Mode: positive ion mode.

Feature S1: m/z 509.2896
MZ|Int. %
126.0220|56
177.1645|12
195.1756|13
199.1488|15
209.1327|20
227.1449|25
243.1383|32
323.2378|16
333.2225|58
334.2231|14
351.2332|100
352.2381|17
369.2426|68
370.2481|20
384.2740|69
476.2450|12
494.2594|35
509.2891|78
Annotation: Assigned ions: 369.2426 C24H33O3+, 351.2332 C24H31O2+. Ion formula probably C31H41O6+. It comes off at 4.1 min.
Possible structures for C31H40O6 [M+H]+ (probability): CC(CCC(=O)Oc1cccc(C=O)c1)C1CCC2C3C(=O)CC4CC(O)CCC4(C)C3CC(=O)C12C (in silico) 14%; not listed 86%

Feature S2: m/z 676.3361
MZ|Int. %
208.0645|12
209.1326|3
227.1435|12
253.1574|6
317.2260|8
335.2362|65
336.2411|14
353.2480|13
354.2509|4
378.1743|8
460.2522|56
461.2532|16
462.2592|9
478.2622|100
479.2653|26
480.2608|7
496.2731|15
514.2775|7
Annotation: C32H54NO12S+; most likely C32H53NO12S as [M+H]+. No structure assigned. Class: Steroids and steroid derivatives. It comes off at 4.2 min.

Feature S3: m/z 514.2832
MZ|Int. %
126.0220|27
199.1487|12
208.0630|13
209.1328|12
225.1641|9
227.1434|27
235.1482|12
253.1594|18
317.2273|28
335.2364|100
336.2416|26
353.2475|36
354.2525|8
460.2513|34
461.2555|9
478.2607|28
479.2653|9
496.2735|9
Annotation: Fragment formulas: 478.2607 C26H40NO5S+, 460.2513 C26H38NO4S+, 353.2475 C24H33O2+, 335.2364 C24H31O+, 317.2273 C24H29+, 126.0220 C2H8NO3S+. Likely 7-oxo-taurodeoxycholate, CC(CCC(=O)NCCS(=O)(=O)O)C1CCC2C3C(=O)CC4CC(O)CCC4(C)C3CC(O)C12C (C26H43NO7S, [M+H]+). It comes off at 4.2 min.
Possible structures for C26H43NO7S [M+H]+ (probability): 7-oxo-taurodeoxycholate, CC(CCC(=O)NCCS(=O)(=O)O)C1CCC2C3C(=O)CC4CC(O)CCC4(C)C3CC(O)C12C 70%; not listed 30%

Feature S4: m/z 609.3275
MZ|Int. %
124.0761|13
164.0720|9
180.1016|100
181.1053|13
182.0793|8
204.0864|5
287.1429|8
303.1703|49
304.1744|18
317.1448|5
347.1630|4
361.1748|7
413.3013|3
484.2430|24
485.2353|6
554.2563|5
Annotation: Fragments: 484.2430 C26H34N3O6+, 361.1748 C19H25N2O5+, 303.1703 C17H23N2O3+, 287.1429 C21H19O+, 180.1016 C10H14NO2+, 124.0761 C7H10NO+. C33H45N4O7+; most likely C33H44N4O7 as [M+H]+. No structure assigned. Class: Tetrapyrroles and derivatives. It comes off at 4.6 min.
Possible structures for C33H44N4O7 [M+H]+ (probability): CCC1=C(C)C(Cc2[nH]c(Cc3[nH]c(CC4NC(=O)C(C)=C4CCO)c(C)c3CCC(=O)O)c(CCC(=O)O)c2C)NC1=O 30%; CC=C1C(=O)NC(Cc2[nH]c(Cc3[nH]c(=CC4NC(=O)C(C)C4CC)c(=CO)c3CCC(=O)O)c(CCC(=O)O)c2C)C1C 4%; CCC1C(=O)NC(Cc2[nH]c(Cc3[nH]c(C=C4NC(=O)C(C)C4CC)c(C)c3CCC(=O)O)c(CCC(=O)O)c2C)C1=CO 4%; not listed 62%

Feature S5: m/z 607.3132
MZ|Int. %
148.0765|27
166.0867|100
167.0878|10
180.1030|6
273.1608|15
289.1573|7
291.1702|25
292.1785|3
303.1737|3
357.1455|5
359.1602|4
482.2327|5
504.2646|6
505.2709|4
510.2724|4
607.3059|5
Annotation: Assigned ions: 291.1702 C16H23N2O3+, 273.1608 C16H21N2O2+, 166.0867 C9H12NO2+, 148.0765 C9H10NO+. C33H43N4O7+; most likely C33H42N4O7 as [M+H]+. No structure assigned. It comes off at 4.8 min.

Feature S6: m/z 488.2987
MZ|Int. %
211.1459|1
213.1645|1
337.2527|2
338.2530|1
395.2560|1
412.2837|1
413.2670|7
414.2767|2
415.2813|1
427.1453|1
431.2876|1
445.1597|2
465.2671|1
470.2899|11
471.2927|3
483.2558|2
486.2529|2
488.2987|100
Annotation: [M+Na]+ of C26H43NO6; best candidate, uncertain: glycocholic acid, CC(CCC(=O)NCC(=O)O)C1CCC2C3C(O)CC4CC(O)CCC4(C)C3CC(O)C12C. It comes off at 4.8 min.

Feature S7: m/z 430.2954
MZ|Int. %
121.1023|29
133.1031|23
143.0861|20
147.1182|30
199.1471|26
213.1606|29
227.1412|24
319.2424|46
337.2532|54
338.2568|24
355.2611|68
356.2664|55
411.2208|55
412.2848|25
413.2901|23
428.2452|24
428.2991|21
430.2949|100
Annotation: Composition C26H40NO4+; not identified further. It comes off at 4.8 min.

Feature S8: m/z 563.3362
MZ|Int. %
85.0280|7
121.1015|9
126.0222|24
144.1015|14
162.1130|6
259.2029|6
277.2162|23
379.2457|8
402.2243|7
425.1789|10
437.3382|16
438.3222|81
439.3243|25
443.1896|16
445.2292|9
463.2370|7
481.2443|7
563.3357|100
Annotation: C27H51N2O8S+; most likely C27H50N2O8S as [M+H]+. No structure assigned. It comes off at 4.9 min.
Possible structures for C27H50N2O8S [M+H]+ (probability): C[N+](C)(C)CC(CC(=O)[O-])OC(=O)CCCCCCCC=CCCCCCCCC(=O)NCCS(=O)(=O)O (in silico) 22%; not listed 78%

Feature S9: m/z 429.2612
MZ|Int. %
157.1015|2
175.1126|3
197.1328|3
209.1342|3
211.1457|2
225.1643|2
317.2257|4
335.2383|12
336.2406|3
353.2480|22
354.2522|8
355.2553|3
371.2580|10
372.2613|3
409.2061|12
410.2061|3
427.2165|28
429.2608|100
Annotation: Assigned ions: 371.2580 C24H35O3+, 353.2480 C24H33O2+, 197.1328 C15H17+, 175.1126 C12H15O+. Composition C24H38NaO5+; not identified further. It comes off at 4.9 min.

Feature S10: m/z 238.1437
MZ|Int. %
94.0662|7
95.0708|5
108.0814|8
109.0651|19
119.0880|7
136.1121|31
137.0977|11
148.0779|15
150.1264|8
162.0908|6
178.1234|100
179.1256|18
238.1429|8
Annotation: Peaks explained: 178.1234 C11H16NO+, 136.1121 C9H14N+. C13H20NO3+; most likely C13H19NO3 as [M+H]+. No structure assigned. It comes off at 5.0 min.

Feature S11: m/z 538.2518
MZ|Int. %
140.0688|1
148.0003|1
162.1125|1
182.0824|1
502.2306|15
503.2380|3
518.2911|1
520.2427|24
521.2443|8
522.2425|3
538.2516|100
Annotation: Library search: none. Formula: undetermined. Precursor loses 2 H2O to 502.2306. Fragments with one fitting formula: 162.1125 C7H16NO3+. It comes off at 5.0 min.

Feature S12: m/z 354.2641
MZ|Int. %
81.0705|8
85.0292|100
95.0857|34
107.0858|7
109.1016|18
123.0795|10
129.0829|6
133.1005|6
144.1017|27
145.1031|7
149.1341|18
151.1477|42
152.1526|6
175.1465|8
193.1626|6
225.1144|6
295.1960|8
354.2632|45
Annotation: Fragment formulas: 151.1477 C11H19+, 95.0857 C7H11+, 85.0292 C4H5O2+. C20H36NO4+; most likely C20H35NO4 as [M+H]+. No structure assigned. Class: Fatty Acyls. It comes off at 5.1 min.

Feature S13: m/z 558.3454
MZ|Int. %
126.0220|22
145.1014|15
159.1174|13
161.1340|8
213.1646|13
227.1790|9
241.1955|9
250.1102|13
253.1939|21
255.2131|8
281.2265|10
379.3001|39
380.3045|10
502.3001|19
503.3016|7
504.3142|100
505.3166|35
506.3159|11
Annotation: Assigned ions: 504.3142 C29H46NO4S+, 379.3001 C27H39O+, 145.1014 C11H13+, 126.0220 C2H8NO3S+. Tentatively CC(CCCC(C)C1CCC2C3C(O)CC4CC(O)CCC4(C)C3CC(O)C12C)C(=O)NCCS(=O)(=O)O or a related isomer (C29H51NO7S, [M+H]+). Class: Steroids and steroid derivatives. It comes off at 5.2 min.
Possible structures for C29H51NO7S [M+H]+ (probability): CC(CCCC(C)C1CCC2C3C(O)CC4CC(O)CCC4(C)C3CC(O)C12C)C(=O)NCCS(=O)(=O)O 27%; CC(CCCC(C)C1C(O)CC2C3C(O)CC4CC(O)CCC4(C)C3CCC21C)C(=O)NCCS(=O)(=O)O (in silico) 6%; CC(CCCC(C)C1CCC2C3C(O)CC4CC(O)CC(O)C4(C)C3CCC12C)C(=O)NCCS(=O)(=O)O 5%; not listed 62%

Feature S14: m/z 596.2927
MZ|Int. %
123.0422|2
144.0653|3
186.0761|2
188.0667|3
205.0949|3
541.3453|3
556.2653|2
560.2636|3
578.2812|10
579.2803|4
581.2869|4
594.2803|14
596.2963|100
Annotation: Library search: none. Formula: undetermined. Precursor loses H2O to 578.2812. Fragments with one fitting formula: 144.0653 C6H10NO3+. It comes off at 5.2 min.

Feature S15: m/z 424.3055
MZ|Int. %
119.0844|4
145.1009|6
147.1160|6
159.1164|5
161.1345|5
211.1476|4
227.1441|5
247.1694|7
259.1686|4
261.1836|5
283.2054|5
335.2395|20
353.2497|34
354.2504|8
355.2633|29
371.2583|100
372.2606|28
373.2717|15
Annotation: Composition C24H42NO5+; not identified further. A better scan would help confirm this. It comes off at 5.2 min.

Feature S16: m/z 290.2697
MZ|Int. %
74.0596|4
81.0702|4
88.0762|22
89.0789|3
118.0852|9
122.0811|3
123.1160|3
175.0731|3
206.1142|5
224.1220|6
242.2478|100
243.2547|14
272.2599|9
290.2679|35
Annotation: Ion formula probably C16H36NO3+. It comes off at 5.3 min.
Possible structures for C16H36NO3 [M]+ (probability): dodecyl-hydroxy-bis(2-hydroxyethyl)azanium, CCCCCCCCCCCC[N+](O)(CCO)CCO 43%; not listed 57%

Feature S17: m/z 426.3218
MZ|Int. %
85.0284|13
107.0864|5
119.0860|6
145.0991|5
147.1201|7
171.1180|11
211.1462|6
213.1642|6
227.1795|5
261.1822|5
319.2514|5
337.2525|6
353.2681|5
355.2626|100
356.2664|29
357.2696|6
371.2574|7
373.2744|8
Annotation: Fragment formulas: 355.2626 C24H35O2+, 85.0284 C4H5O2+. [M+NH4]+ of C24H40O5; probably cholic acid, CC(CCC(=O)O)C1CCC2C3C(O)CC4CC(O)CCC4(C)C3CC(O)C12C or a near isomer. It comes off at 5.3 min.
Possible structures for C24H40O5 [M+NH4]+ (probability): cholic acid, CC(CCC(=O)O)C1CCC2C3C(O)CC4CC(O)CCC4(C)C3CC(O)C12C 14%; CC(CCC(=O)O)C1CC(O)C2C3CCC4CC(O)CCC4(C)C3C(O)CC12C 8%; 1beta,3alpha,7alpha-Trihydroxy-5beta-cholan-24-oic Acid, CC(CCC(=O)O)C1CCC2C3C(O)CC4CC(O)CC(O)C4(C)C3CCC12C 7%; avicholic acid, CC(CCC(=O)O)C1C(O)CC2C3C(O)CC4CC(O)CCC4(C)C3CCC21C 5%; CC(CCC(=O)O)C1CCC2C3C(O)CC4CCC(O)CC4(C)C3CC(O)C12C 5%; not listed 61%

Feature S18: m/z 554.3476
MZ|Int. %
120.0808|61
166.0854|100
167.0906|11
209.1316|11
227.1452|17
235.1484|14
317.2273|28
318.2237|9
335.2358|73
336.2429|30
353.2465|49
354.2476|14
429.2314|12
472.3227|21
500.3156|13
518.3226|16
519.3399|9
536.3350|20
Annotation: Peaks explained: 166.0854 C9H12NO2+, 120.0808 C8H10N+. C33H48NO6+; most likely C33H47NO6 as [M+H]+. No structure assigned. It comes off at 5.3 min.
Possible structures for C33H47NO6 [M+H]+ (probability): CC(CCC(=O)NC(Cc1ccccc1)C(=O)O)C1CCC2C3C(=O)CC4CC(O)CCC4(C)C3CC(O)C12C (in silico) 20%; not listed 80%

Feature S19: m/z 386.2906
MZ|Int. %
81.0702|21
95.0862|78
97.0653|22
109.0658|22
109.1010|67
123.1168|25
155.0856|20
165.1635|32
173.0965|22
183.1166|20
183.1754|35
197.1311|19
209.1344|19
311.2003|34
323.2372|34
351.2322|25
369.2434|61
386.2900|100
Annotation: C21H40NO5+; most likely C21H39NO5 as [M+H]+. No structure assigned. A better scan would help confirm this. It comes off at 5.4 min.

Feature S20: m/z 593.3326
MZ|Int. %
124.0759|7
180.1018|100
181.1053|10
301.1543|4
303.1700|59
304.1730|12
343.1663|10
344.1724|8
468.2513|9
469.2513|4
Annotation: [M+H]+ of C33H44N4O6; best candidate, uncertain: Urobilinogen, CCC1=C(C)C(Cc2[nH]c(Cc3[nH]c(CC4NC(=O)C(C)=C4CC)c(C)c3CCC(=O)O)c(CCC(=O)O)c2C)NC1=O. It comes off at 5.4 min.
Possible structures for C33H44N4O6 [M+H]+ (probability): Urobilinogen, CCC1=C(C)C(Cc2[nH]c(Cc3[nH]c(CC4NC(=O)C(C)=C4CC)c(C)c3CCC(=O)O)c(CCC(=O)O)c2C)NC1=O 65%; CCC1=C(C)C(Cc2[nH]c(Cc3[nH]c(CC4NC(=O)C(CC)=C4C)c(C)c3CCC(=O)O)c(CCC(=O)O)c2C)NC1=O 6%; not listed 29%

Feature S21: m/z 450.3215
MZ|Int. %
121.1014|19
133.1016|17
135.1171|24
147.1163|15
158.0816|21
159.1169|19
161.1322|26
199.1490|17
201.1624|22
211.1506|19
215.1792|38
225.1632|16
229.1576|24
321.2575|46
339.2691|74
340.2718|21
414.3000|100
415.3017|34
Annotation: Assigned ions: 414.3000 C26H40NO3+, 339.2691 C24H35O+, 321.2575 C24H33+, 215.1792 C16H23+. Likely Glycoursodeoxycholic acid, CC(CCC(=O)NCC(=O)O)C1CCC2C3C(O)CC4CC(O)CCC4(C)C3CCC12C (C26H43NO5, [M+H]+). Class: Steroids and steroid derivatives. It comes off at 5.4 min.
Possible structures for C26H43NO5 [M+H]+ (probability): Glycoursodeoxycholic acid, CC(CCC(=O)NCC(=O)O)C1CCC2C3C(O)CC4CC(O)CCC4(C)C3CCC12C 81%; glycodeoxycholic acid, CC(CCC(=O)NCC(=O)O)C1CCC2C3CCC4CC(O)CCC4(C)C3CC(O)C12C 3%; not listed 16%

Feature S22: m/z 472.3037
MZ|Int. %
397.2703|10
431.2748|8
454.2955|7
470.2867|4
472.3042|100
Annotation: [M+Na]+ of C26H43NO5; probably glycodeoxycholic acid, CC(CCC(=O)NCC(=O)O)C1CCC2C3CCC4CC(O)CCC4(C)C3CC(O)C12C or a near isomer. It comes off at 5.5 min.

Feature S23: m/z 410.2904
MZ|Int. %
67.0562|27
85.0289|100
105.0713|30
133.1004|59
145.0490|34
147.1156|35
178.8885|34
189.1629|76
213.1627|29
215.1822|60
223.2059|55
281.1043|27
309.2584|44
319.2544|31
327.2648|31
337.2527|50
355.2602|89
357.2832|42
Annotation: Ion formula probably C23H40NO5+. It comes off at 5.5 min.

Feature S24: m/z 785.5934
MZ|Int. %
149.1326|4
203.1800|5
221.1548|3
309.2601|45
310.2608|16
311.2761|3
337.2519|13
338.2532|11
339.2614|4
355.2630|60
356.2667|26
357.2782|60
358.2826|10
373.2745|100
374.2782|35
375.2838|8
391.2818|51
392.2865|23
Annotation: Ion formula probably C48H81O8+. It comes off at 5.7 min.

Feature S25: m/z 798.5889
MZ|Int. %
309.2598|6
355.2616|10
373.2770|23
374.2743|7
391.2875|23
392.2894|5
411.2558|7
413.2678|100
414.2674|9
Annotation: Ion formula probably C48H80NO8+. Another ion of the same compound would help confirm this. It comes off at 5.7 min.

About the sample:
Organism or sample type: Acinonyx jubatus
Acquired on: maXis
Preparation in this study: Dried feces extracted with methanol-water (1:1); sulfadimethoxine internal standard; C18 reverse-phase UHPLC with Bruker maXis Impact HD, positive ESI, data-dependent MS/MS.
This injection: method: C18 positive ESI maXis; health: healthy; time: DAY 10; treatment: diet change to new meat diet; material: feces
Project: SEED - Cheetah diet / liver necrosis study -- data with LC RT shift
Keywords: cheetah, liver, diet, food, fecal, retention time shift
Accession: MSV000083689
